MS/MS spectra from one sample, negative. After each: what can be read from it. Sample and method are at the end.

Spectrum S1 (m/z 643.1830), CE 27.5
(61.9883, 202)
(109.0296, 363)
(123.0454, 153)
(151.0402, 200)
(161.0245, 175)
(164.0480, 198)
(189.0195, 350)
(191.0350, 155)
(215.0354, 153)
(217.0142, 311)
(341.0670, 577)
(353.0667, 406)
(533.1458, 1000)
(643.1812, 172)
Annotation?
Tentative composition C35H31O12-. (p = 0.81).
Annotated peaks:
109.0296: C6H5O2-
123.0454: C7H7O2-
151.0402: C8H7O3-
161.0245: C9H5O3-
164.0480: C9H8O3-•
191.0350: C10H7O4-
215.0354: C12H7O4-
341.0670: C18H13O7-
353.0667: C19H13O7-
533.1458: C29H25O10-
643.1812: C35H31O12- (precursor)

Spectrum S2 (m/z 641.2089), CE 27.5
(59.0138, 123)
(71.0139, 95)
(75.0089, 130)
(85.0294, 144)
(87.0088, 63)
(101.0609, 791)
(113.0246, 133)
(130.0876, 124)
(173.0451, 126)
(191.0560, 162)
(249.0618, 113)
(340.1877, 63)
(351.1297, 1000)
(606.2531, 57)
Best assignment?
Tentative composition C29H37O16-. (p = 0.78).
Annotated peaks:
59.0138: C2H3O2-
71.0139: C3H3O2-
75.0089: C2H3O3-
85.0294: C4H5O2-
87.0088: C3H3O3-
101.0609: C5H9O2-
113.0246: C5H5O3-
173.0451: C7H9O5-
191.0560: C7H11O6-
249.0618: C9H13O8-
351.1297: C14H23O10-

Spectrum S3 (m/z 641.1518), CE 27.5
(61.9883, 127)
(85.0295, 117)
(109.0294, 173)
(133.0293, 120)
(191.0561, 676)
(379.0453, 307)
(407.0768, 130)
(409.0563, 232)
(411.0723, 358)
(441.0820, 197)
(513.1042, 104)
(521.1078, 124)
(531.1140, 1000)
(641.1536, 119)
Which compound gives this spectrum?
Tentative composition C31H29O15-. (p = 0.61).
Annotated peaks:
85.0295: C4H5O2-
109.0294: C6H5O2-
133.0293: C8H5O2-
191.0561: C7H11O6-
407.0768: C22H15O8-
409.0563: C21H13O9-
411.0723: C21H15O9-
513.1042: C25H21O12-
531.1140: C25H23O13-
641.1536: C31H29O15- (precursor)

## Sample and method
Source given for the study: Tamarindus indica
Mass spectrometer: Q Exactive
Data set: Reference metabolome of Tamarindus indica, several tissues, redundant spectra removed
